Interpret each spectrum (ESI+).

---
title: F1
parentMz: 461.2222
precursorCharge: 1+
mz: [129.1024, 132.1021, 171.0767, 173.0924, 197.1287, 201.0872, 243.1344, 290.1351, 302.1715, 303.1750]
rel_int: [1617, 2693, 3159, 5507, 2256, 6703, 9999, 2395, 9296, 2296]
Fragments with one fitting formula: 173.0924 C7H13N2O3+, 171.0767 C7H11N2O3+, 132.1021 C6H14NO2+. Observed at 1.6 min.

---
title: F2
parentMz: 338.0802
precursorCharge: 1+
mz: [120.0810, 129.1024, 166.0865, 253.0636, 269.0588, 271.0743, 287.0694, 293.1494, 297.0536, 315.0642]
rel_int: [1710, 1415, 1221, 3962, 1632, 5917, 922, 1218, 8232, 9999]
Fragments with one fitting formula: 166.0865 C9H12NO2+. Observed at 1.6 min.

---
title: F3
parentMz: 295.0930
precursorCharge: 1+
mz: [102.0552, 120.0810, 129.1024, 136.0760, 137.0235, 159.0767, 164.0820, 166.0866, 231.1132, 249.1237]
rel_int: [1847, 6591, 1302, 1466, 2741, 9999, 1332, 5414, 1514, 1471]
Tentative composition C13H15N2O6+. This scan alone may not settle the call. Observed at 1.6 min.
Annotated peaks: m/z 166.0866 C9H12NO2+; m/z 159.0767 C6H11N2O3+; m/z 137.0235 C7H5O3+; m/z 136.0760 C8H10NO+; m/z 102.0552 C4H8NO2+

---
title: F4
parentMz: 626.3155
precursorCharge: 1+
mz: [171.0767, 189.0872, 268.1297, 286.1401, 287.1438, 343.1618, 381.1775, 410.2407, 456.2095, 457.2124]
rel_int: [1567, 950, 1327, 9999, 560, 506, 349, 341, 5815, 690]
Tentative composition C27H44N7O10+. Observed at 1.6 min.
Annotated peaks: m/z 456.2095 C19H30N5O8+; m/z 343.1618 C14H23N4O6+; m/z 286.1401 C12H20N3O5+; m/z 268.1297 C12H18N3O4+; m/z 189.0872 C7H13N2O4+; m/z 171.0767 C7H11N2O3+

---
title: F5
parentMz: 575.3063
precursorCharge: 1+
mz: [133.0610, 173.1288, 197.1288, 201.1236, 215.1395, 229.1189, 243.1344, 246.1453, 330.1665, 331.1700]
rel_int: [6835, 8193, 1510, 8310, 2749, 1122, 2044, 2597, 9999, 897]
Fragments with one fitting formula: 173.1288 C8H17N2O2+. Observed at 1.6 min.

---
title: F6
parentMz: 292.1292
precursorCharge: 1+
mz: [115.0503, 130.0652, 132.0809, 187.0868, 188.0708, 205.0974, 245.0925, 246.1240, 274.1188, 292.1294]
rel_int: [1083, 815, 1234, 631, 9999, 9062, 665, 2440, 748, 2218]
Likely NC(CO)C(=O)NC(Cc1c[nH]c2ccccc12)C(=O)O or a close isomer (C14H17N3O4, [M+H]+). Class: Carboxylic acids and derivatives. Observed at 1.6 min.
Annotated peaks: m/z 292.1294 C14H18N3O4+ (precursor); m/z 274.1188 C14H16N3O3+ (loss of H2O); m/z 246.1240 C13H16N3O2+ (loss of CH2O2); m/z 245.0925 C13H13N2O3+ (loss of CH5NO); m/z 205.0974 C11H13N2O2+ (loss of C3H5NO2); m/z 188.0708 C11H10NO2+; m/z 187.0868 C11H11N2O+; m/z 132.0809 C9H10N+; m/z 130.0652 C9H8N+; m/z 115.0503 C4H7N2O2+
Structure candidates for C14H17N3O4 [M+H]+, most likely first: NC(CO)C(=O)NC(Cc1c[nH]c2ccccc12)C(=O)O 71%; other 29%

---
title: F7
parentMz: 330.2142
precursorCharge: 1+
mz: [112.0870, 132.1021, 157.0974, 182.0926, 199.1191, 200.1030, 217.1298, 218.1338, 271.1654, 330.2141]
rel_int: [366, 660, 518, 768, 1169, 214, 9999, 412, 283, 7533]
Tentative composition C14H28N5O4+. Observed at 1.6 min.
Annotated peaks: m/z 330.2141 C14H28N5O4+ (precursor); m/z 217.1298 C8H17N4O3+; m/z 199.1191 C8H15N4O2+; m/z 182.0926 C8H12N3O2+; m/z 157.0974 C7H13N2O2+; m/z 132.1021 C6H14NO2+

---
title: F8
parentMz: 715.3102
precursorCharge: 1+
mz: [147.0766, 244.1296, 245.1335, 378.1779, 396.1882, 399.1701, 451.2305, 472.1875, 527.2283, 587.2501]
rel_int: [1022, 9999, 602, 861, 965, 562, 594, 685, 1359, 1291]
Tentative composition C29H47N8O11S+. This scan alone may not settle the call. Observed at 1.7 min.
Annotated peaks: m/z 587.2501 C24H39N6O9S+; m/z 244.1296 C10H18N3O4+; m/z 147.0766 C5H11N2O3+

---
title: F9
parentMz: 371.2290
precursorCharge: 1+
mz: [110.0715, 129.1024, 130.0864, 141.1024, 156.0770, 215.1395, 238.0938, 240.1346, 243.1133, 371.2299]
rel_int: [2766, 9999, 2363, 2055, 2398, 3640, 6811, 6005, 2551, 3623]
Tentative composition C17H31N4O5+. Observed at 1.7 min.
Annotated peaks: m/z 371.2299 C17H31N4O5+ (precursor); m/z 243.1133 C14H15N2O2+; m/z 240.1346 C11H18N3O3+; m/z 215.1395 C10H19N2O3+; m/z 156.0770 C6H10N3O2+; m/z 141.1024 C7H13N2O+; m/z 130.0864 C6H12NO2+; m/z 110.0715 C5H8N3+

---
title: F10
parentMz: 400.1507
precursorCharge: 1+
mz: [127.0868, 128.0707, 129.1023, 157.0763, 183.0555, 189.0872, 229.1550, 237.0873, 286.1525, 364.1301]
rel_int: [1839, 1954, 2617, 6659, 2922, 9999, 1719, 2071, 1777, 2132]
Losses from the precursor: 2 H2O to 364.1301. Tentative formulas, best first: C20H22N3O6+ 0.69. If right, neutral C20H21N3O6, [M+H]+. Assuming C20H22N3O6+: assigned ions: 364.1301 C20H18N3O4+, 237.0873 C11H13N2O4+, 189.0872 C7H13N2O4+, 183.0555 C11H7N2O+, 157.0763 C10H9N2+, 128.0707 C6H10NO2+, 127.0868 C6H11N2O+. Observed at 1.7 min.

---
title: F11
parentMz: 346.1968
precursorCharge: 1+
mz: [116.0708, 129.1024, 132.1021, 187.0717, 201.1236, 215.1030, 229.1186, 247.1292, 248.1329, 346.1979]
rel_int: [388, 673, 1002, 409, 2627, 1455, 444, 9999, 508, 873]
[M+H]+ of C15H27N3O6; a weak lead is Ile-Asp-Val, CCC(C)C(N)C(=O)NC(CC(=O)O)C(=O)NC(C(=O)O)C(C)C or something close to it. Class: Polypeptides. Observed at 1.7 min.
Annotated peaks: m/z 346.1979 C15H28N3O6+ (precursor); m/z 247.1292 C10H19N2O5+ (loss of C5H9NO); m/z 229.1186 C10H17N2O4+; m/z 215.1030 C9H15N2O4+; m/z 201.1236 C9H17N2O3+; m/z 187.0717 C7H11N2O4+; m/z 132.1021 C6H14NO2+

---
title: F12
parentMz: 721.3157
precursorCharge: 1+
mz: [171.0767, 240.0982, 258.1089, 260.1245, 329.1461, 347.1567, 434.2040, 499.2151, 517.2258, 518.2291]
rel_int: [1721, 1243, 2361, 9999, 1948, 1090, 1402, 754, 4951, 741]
Ion C31H45N8O12+, likely [M+H]+ of C31H44N8O12; structure open. Observed at 1.7 min.
Annotated peaks: m/z 517.2258 C20H33N6O10+; m/z 499.2151 C20H31N6O9+; m/z 329.1461 C13H21N4O6+; m/z 260.1245 C10H18N3O5+; m/z 258.1089 C10H16N3O5+; m/z 240.0982 C10H14N3O4+; m/z 171.0767 C7H11N2O3+

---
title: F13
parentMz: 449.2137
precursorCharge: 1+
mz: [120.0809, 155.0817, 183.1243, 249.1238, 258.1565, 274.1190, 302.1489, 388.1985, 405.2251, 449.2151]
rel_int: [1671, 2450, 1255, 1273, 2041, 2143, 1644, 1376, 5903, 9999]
Tentative composition C20H29N6O6+. Observed at 1.7 min.
Annotated peaks: m/z 449.2151 C20H29N6O6+ (precursor); m/z 405.2251 C19H29N6O4+ (loss of CO2); m/z 388.1985 C19H26N5O4+ (loss of CH3NO2); m/z 302.1489 C14H18N6O2+•; m/z 274.1190 C14H16N3O3+; m/z 258.1565 C10H20N5O3+; m/z 249.1238 C13H17N2O3+; m/z 183.1243 C8H15N4O+; m/z 155.0817 C7H11N2O2+

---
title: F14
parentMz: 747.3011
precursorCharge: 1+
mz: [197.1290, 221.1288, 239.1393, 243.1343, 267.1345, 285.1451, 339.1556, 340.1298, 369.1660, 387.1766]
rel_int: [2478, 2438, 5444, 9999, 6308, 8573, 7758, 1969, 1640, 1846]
Not annotated. Observed at 1.7 min.

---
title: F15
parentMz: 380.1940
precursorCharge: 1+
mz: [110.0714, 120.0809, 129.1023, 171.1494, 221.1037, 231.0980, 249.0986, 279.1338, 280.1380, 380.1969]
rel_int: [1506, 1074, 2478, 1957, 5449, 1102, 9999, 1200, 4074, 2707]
Tentative composition C17H26N5O5+. This scan alone may not settle the call. Observed at 1.7 min.
Annotated peaks: m/z 380.1969 C17H26N5O5+ (precursor); m/z 279.1338 C14H19N2O4+; m/z 249.0986 C11H13N4O3+; m/z 231.0980 C9H15N2O5+; m/z 221.1037 C10H13N4O2+; m/z 171.1494 C9H19N2O+; m/z 110.0714 C5H8N3+

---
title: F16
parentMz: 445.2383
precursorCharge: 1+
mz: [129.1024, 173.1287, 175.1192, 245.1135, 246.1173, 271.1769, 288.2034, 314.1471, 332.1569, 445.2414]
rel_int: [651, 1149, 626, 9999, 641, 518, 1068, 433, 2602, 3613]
Fragments with one fitting formula: 173.1287 C8H17N2O2+. Observed at 1.7 min.

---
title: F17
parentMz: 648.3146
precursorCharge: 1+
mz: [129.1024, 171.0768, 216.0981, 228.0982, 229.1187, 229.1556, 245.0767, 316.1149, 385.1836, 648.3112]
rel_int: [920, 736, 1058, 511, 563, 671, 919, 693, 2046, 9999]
Fragments with one fitting formula: 171.0768 C7H11N2O3+. Tentative formulas, best first: C33H42N7O7+ 0.11. Observed at 1.8 min.

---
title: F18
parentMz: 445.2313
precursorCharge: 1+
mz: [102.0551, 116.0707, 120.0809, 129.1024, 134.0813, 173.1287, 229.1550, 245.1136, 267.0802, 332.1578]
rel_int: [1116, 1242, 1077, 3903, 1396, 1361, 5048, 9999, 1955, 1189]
Fragments with one fitting formula: 173.1287 C8H17N2O2+, 134.0813 C5H12NO3+, 116.0707 C5H10NO2+, 102.0551 C4H8NO2+. Observed at 1.8 min.

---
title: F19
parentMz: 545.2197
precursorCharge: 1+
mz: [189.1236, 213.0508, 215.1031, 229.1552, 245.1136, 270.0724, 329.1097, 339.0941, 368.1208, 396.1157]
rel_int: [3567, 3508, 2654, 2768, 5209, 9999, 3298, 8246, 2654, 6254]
Ion C21H33N6O11+, likely [M+H]+ of C21H32N6O11; structure open. Observed at 1.8 min.
Annotated peaks: m/z 396.1157 C15H18N5O8+; m/z 368.1208 C14H18N5O7+; m/z 339.0941 C13H15N4O7+; m/z 329.1097 C12H17N4O7+; m/z 270.0724 C10H12N3O6+; m/z 245.1136 C10H17N2O5+; m/z 229.1552 C11H21N2O3+; m/z 215.1031 C9H15N2O4+; m/z 213.0508 C8H9N2O5+; m/z 189.1236 C8H17N2O3+

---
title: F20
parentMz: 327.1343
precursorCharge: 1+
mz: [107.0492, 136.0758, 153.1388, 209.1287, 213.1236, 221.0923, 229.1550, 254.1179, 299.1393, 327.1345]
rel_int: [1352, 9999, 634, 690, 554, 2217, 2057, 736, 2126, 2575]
[M+H]+ of C18H18N2O4; a weak lead is O=C1NC(Cc2ccc(O)cc2)C(=O)NC1Cc1ccc(O)cc1 or something close to it. Observed at 1.8 min.
Annotated peaks: m/z 327.1345 C18H19N2O4+ (precursor); m/z 299.1393 C17H19N2O3+ (loss of CO); m/z 254.1179 C16H16NO2+ (loss of C2H3NO2); m/z 221.0923 C11H13N2O3+; m/z 136.0758 C8H10NO+; m/z 107.0492 C7H7O+
Structure candidates for C18H18N2O4 [M+H]+, most likely first: O=C1NC(Cc2ccc(O)cc2)C(=O)NC1Cc1ccc(O)cc1 67%; other 33%

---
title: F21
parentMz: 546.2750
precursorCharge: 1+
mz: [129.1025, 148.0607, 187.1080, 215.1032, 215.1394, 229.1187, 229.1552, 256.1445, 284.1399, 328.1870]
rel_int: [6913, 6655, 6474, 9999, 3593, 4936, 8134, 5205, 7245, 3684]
Fragments with one fitting formula: 148.0607 C5H10NO4+. Observed at 1.8 min.

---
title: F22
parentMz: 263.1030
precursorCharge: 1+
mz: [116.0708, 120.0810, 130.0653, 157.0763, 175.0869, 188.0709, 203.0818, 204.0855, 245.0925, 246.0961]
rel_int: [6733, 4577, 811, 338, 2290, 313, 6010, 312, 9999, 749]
[M+H]+ of C13H14N2O4; a weak lead is O=C(O)CC1NC(=O)C(Cc2ccccc2)NC1=O or something close to it. Class: Carboxylic acids and derivatives. Observed at 1.8 min.
Annotated peaks: m/z 245.0925 C13H13N2O3+ (loss of H2O); m/z 203.0818 C11H11N2O2+ (loss of C2H4O2); m/z 175.0869 C10H11N2O+ (loss of C3H4O3); m/z 130.0653 C9H8N+; m/z 116.0708 C5H10NO2+
Structure candidates for C13H14N2O4 [M+H]+, most likely first: O=C(O)CC1NC(=O)C(Cc2ccccc2)NC1=O 65%; 6-amino-3-benzyl-1,4-oxazocane-2,5,8-trione, NC1CC(=O)OC(=O)C(Cc2ccccc2)NC1=O 6%; other 29%

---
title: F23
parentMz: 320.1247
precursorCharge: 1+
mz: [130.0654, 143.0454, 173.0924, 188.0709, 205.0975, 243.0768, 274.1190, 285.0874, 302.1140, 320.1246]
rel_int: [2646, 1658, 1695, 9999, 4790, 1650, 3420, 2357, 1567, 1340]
[M+H]+ of C15H17N3O5; a weak lead is aspartyltryptophan, NC(CC(=O)O)C(=O)NC(Cc1c[nH]c2ccccc12)C(=O)O or something close to it. Class: Carboxylic acids and derivatives. Observed at 1.8 min.
Annotated peaks: m/z 320.1246 C15H18N3O5+ (precursor); m/z 302.1140 C15H16N3O4+ (loss of H2O); m/z 285.0874 C15H13N2O4+ (loss of H2O + NH3); m/z 274.1190 C14H16N3O3+ (loss of CH2O2); m/z 243.0768 C13H11N2O3+ (loss of C2H7NO2); m/z 205.0975 C11H13N2O2+; m/z 188.0709 C11H10NO2+; m/z 173.0924 C7H13N2O3+; m/z 143.0454 C5H7N2O3+; m/z 130.0654 C9H8N+
Structure candidates for C15H17N3O5 [M+H]+, most likely first: aspartyltryptophan, NC(CC(=O)O)C(=O)NC(Cc1c[nH]c2ccccc12)C(=O)O 55%; NC(CC(=O)NC(Cc1c[nH]c2ccccc12)C(=O)O)C(=O)O 4%; other 41%

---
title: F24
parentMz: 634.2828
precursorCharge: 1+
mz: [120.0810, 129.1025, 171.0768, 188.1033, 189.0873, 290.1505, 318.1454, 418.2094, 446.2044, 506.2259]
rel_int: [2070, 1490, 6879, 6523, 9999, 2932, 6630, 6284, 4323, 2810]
Ion C28H40N7O10+, likely [M+H]+ of C28H39N7O10; structure open. This scan alone may not settle the call. Observed at 1.9 min.
Annotated peaks: m/z 506.2259 C23H32N5O8+; m/z 446.2044 C21H28N5O6+; m/z 418.2094 C20H28N5O5+; m/z 318.1454 C16H20N3O4+; m/z 290.1505 C15H20N3O3+; m/z 189.0873 C7H13N2O4+; m/z 188.1033 C7H14N3O3+; m/z 171.0768 C7H11N2O3+

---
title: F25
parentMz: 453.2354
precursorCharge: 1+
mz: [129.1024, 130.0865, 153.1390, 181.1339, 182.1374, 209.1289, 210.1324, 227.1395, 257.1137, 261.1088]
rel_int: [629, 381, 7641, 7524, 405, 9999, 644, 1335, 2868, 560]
Ion C21H33N4O7+, likely [M+H]+ of C21H32N4O7; structure open. Observed at 1.9 min.
Annotated peaks: m/z 261.1088 C10H17N2O6+; m/z 257.1137 C11H17N2O5+; m/z 227.1395 C11H19N2O3+; m/z 209.1289 C11H17N2O2+; m/z 181.1339 C10H17N2O+; m/z 153.1390 C9H17N2+

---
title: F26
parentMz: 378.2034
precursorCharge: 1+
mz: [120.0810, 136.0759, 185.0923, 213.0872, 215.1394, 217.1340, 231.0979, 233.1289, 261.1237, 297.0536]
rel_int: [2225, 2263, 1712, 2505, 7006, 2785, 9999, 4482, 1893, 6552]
Ion C19H28N3O5+, likely [M+H]+ of C19H27N3O5; structure open. This scan alone may not settle the call. Observed at 1.9 min.
Annotated peaks: m/z 261.1237 C14H17N2O3+; m/z 233.1289 C13H17N2O2+; m/z 231.0979 C9H15N2O5+; m/z 217.1340 C13H17N2O+; m/z 215.1394 C10H19N2O3+; m/z 213.0872 C9H13N2O4+; m/z 185.0923 C8H13N2O3+; m/z 136.0759 C8H10NO+

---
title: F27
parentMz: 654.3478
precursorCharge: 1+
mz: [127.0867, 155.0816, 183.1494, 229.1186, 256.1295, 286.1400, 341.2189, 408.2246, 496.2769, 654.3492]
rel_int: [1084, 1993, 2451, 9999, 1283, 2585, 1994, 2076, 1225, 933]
Ion C29H48N7O10+, likely [M+H]+ of C29H47N7O10; structure open. Observed at 1.9 min.
Annotated peaks: m/z 654.3492 C29H48N7O10+ (precursor); m/z 496.2769 C23H38N5O7+; m/z 341.2189 C16H29N4O4+; m/z 286.1400 C12H20N3O5+; m/z 256.1295 C11H18N3O4+; m/z 229.1186 C10H17N2O4+; m/z 183.1494 C10H19N2O+; m/z 155.0816 C7H11N2O2+; m/z 127.0867 C6H11N2O+

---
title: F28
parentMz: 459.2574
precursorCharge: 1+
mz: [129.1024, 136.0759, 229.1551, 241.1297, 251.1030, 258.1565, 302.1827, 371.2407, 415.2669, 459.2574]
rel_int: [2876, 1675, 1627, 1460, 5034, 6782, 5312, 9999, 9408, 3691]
Losses from the precursor: CO2 to 415.2669. Fragments with one fitting formula: 136.0759 C8H10NO+. Possible markers: 136.0759 (tyrosine immonium). Observed at 1.9 min.

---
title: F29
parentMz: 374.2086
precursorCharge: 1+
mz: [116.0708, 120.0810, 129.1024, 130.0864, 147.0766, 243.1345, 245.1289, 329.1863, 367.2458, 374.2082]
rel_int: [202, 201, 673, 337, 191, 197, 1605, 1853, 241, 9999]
Losses from the precursor: CH3NO to 329.1863. Fragments with one fitting formula: 147.0766 C5H11N2O3+, 130.0864 C6H12NO2+, 116.0708 C5H10NO2+. Observed at 1.9 min.

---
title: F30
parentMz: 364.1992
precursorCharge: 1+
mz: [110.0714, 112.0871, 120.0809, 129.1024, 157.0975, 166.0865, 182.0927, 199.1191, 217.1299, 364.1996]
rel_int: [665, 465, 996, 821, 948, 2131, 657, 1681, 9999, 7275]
[M+H]+ of C17H25N5O4; a weak lead is CC(=O)NC(CCCN=C(N)N)C(=O)NC(Cc1ccccc1)C(=O)O or something close to it. Observed at 1.9 min.
Annotated peaks: m/z 364.1996 C17H26N5O4+ (precursor); m/z 217.1299 C8H17N4O3+; m/z 199.1191 C8H15N4O2+; m/z 182.0927 C8H12N3O2+; m/z 166.0865 C9H12NO2+; m/z 157.0975 C7H13N2O2+; m/z 112.0871 C5H10N3+; m/z 110.0714 C5H8N3+
Structure candidates for C17H25N5O4 [M+H]+, most likely first: CC(=O)NC(CCCN=C(N)N)C(=O)NC(Cc1ccccc1)C(=O)O 41%; other 59%

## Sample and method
Sample origin: Bacillus sp. BK100
Instrument: Q Exactive
Preparation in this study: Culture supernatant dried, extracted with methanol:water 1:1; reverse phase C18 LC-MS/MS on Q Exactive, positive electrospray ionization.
Material: culture supernatant
Strain: Bacillus sp. BK100
Medium: R2A
Method: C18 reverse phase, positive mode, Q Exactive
Extract: methanol-water (1:1)
Title: Populus trees 153 microbial isolates
